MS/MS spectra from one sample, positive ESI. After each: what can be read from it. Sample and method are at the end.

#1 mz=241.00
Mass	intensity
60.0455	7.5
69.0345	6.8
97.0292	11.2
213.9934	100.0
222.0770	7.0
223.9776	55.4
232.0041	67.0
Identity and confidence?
Small ions: 97.0292 C5H5O2+, 69.0345 C4H5O+. Retention 350 s.

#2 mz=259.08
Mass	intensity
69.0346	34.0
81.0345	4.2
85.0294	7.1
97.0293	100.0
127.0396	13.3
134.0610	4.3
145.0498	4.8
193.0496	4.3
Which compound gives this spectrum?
Small ions: 127.0396 C6H7O3+, 97.0293 C5H5O2+, 85.0294 C4H5O2+. Retention 356 s.

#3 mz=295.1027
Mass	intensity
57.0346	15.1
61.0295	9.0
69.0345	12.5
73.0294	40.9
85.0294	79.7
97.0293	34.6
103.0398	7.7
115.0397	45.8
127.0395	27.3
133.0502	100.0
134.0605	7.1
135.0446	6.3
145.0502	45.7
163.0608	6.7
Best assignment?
Small ions: 133.0502 C5H9O4+, 127.0395 C6H7O3+, 115.0397 C5H7O3+, 103.0398 C4H7O3+, 97.0293 C5H5O2+, 85.0294 C4H5O2+, 73.0294 C3H5O2+. Retention 355 s.

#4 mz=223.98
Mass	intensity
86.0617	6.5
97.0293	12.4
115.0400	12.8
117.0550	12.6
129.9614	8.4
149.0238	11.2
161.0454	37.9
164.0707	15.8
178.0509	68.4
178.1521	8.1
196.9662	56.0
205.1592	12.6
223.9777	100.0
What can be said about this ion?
Unassigned. Retention 346 s.

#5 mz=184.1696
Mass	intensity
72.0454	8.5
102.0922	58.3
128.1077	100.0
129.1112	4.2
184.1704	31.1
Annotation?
Small ions: 128.1077 C7H14NO+, 102.0922 C5H12NO+. Retention 349 s.

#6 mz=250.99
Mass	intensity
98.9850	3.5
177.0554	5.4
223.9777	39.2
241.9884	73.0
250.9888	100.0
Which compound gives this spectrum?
Likely inorganic or metal-containing ion. Retention 350 s.

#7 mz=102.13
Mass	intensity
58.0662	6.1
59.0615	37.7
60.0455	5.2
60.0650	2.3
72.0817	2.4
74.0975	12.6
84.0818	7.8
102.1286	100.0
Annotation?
Small ions: 74.0975 C4H12N+, 72.0817 C4H10N+. Retention 349 s.

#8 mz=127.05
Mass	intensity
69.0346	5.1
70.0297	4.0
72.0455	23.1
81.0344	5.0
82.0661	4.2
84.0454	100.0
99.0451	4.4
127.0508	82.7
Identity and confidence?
Small ions: 84.0454 C4H6NO+. Often a marker: 84.0454 (glutamate or glutamine fragment); isomers are possible. Retention 347 s.

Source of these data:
Sample origin: Burkholderia_sp
Instrument: Q Exactive
Preparation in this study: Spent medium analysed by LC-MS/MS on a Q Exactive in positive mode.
This injection: method: Q Exactive, positive mode, LC-MS/MS; treatment: bacterial isolate incubation in plant exudates; strain: URHA0054; material: spent medium
Title: Avena isolates exudates uptake
